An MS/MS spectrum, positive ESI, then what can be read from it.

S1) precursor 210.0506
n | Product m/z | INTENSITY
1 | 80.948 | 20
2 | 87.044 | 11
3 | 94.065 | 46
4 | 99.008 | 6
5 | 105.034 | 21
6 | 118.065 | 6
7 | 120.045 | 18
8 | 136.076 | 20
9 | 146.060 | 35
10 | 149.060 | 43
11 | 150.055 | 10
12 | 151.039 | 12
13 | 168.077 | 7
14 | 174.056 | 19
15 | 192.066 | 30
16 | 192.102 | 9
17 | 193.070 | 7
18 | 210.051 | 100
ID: Small ions: 99.008 C4H3O3+, 87.044 C4H7O2+. Observed at 32 s.

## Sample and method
Organism or sample type: Homo sapiens
Instrument: Q Exactive
Material: serum
Title: U19 T1000 Serum Untargeted Metabolomics
Accession: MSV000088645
